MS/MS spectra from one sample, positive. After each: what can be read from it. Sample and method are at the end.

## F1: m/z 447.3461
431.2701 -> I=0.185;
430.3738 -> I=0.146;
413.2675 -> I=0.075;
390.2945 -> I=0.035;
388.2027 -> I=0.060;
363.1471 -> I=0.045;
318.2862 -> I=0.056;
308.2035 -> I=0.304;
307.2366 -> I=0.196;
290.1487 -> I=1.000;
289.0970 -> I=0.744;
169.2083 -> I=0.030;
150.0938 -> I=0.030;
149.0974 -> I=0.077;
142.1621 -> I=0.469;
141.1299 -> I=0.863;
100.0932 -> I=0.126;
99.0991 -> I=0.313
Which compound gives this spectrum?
The ion is C28H47O4+. This scan alone may not settle the call. Some main peaks are unassigned, so the spectrum may be mixed. Retention time: 33.9 min.

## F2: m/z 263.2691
245.2269 -> I=0.035;
245.1533 -> I=0.020;
217.1228 -> I=0.012;
205.0848 -> I=0.014;
203.1066 -> I=0.013;
180.9783 -> I=0.013;
175.1481 -> I=0.011;
175.1120 -> I=0.010;
146.1545 -> I=0.019;
135.1172 -> I=0.011;
132.1385 -> I=1.000 (C7H18NO+);
123.1173 -> I=0.010;
123.0807 -> I=0.015;
109.1010 -> I=0.010;
104.9922 -> I=0.285;
95.0854 -> I=0.012
Best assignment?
Tentative composition C14H35N2O2+. Retention time: 33.9 min.

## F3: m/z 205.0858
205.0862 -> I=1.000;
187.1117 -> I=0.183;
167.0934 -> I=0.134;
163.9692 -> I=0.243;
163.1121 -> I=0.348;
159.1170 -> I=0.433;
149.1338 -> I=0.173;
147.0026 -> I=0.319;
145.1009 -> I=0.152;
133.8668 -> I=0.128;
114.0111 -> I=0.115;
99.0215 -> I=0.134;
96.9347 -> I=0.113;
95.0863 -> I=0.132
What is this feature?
Tentative composition C12H13O3+. This spectrum alone may not be enough to confirm it. Retention time: 33.8 min.

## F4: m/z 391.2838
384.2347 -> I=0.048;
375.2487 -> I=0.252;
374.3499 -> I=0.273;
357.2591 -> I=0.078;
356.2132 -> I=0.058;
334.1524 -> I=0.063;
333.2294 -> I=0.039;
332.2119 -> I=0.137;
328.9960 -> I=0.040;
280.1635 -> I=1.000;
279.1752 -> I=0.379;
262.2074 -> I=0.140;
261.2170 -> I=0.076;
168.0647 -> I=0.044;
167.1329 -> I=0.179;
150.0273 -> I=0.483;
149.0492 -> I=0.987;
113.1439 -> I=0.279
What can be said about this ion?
The ion is C24H39O4+. This scan alone may not settle the call. Some main peaks are unassigned, so the spectrum may be mixed. Retention time: 33.9 min.

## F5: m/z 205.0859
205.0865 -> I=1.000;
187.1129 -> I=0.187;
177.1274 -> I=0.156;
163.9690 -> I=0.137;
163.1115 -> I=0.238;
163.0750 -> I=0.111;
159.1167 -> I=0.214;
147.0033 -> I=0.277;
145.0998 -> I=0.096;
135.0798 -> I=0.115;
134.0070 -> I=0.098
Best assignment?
Tentative composition C12H13O3+. This spectrum alone may not be enough to confirm it. Retention time: 33.4 min.

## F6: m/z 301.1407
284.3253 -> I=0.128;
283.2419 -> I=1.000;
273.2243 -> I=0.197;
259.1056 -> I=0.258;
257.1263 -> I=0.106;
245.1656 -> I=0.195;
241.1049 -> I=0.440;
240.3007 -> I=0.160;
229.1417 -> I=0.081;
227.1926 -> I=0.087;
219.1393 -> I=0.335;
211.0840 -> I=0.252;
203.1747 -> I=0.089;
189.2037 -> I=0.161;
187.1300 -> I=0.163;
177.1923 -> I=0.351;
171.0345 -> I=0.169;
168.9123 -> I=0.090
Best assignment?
The ion is C16H22NaO4+. Another ion of the same compound would help confirm this. Retention time: 33.8 min.

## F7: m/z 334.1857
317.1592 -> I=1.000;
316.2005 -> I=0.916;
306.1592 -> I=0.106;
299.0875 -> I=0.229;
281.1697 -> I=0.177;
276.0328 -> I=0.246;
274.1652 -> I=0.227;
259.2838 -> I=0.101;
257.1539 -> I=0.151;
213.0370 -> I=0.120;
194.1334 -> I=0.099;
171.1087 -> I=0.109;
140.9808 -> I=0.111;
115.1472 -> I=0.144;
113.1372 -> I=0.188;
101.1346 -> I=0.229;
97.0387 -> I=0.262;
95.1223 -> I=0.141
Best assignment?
Losses from the precursor: NH3 to 317.1592, C2H4O2 to 274.1652. Retention time: 33.9 min.

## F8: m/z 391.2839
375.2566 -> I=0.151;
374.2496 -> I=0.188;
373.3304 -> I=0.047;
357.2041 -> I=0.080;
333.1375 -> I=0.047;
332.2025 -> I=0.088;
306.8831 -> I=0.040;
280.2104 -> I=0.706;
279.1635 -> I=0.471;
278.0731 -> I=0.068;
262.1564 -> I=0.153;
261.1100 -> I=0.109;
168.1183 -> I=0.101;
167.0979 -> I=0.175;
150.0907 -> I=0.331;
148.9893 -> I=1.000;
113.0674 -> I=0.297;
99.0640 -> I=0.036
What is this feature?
Tentative composition C24H39O4+. Some main peaks are unassigned, so the spectrum may be mixed. Retention time: 33.5 min.

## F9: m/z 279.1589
279.1581 -> I=0.172 (C16H23O4+ precursor);
191.1062 -> I=0.038;
149.0236 -> I=1.000 (C8H5O3+);
132.8255 -> I=0.027;
111.0031 -> I=0.024
What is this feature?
Ion C16H23O4+, likely [M+H]+ of C16H22O4; structure open. Class: Benzene and substituted derivatives. Retention time: 33.6 min.
Chance of each structure for C16H22O4 [M+H]+: Diisobutyl phthalate, CC(C)COC(=O)c1ccccc1C(=O)OCC(C)C: 0.27 | Dibutyl phthalate, CCCCOC(=O)c1ccccc1C(=O)OCCCC: 0.06 | Octyl hydrogen phthalate, CCCCCCCCOC(=O)c1ccccc1C(=O)O: 0.05 | other: 0.62

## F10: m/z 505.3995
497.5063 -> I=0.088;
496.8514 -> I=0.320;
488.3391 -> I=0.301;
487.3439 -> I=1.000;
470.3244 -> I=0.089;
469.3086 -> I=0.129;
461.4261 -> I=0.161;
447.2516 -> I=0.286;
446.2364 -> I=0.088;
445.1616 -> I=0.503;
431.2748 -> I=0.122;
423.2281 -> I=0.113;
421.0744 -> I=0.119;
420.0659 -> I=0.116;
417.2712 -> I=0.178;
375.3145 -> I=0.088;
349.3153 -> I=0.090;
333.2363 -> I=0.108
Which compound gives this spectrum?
Tentative composition C30H53N2O4+. This scan alone may not settle the call. Some main peaks are unassigned, so the spectrum may be mixed. Retention time: 33.8 min.

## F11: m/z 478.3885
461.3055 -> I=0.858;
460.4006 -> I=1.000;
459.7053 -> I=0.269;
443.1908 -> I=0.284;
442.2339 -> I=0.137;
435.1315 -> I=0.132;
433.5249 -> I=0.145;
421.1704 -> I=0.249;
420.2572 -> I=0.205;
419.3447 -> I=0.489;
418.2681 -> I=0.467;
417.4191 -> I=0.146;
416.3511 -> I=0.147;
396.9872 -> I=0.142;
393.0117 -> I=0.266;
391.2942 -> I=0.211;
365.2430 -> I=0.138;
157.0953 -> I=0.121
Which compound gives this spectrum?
Tentative composition C29H52NO4+. This scan alone may not settle the call. Some main peaks are unassigned, so the spectrum may be mixed. Retention time: 33.3 min.

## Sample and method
Sample origin: Homo sapiens
Acquired on: LTQ Orbitrap Velos
Extract: chloroform/methanol lipid phase (MPLEx)
Treatment: mock infection (no virus)
Time: 24 h
Method: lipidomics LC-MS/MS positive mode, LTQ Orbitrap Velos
Material: hepatocarcinoma cell line cells
Title: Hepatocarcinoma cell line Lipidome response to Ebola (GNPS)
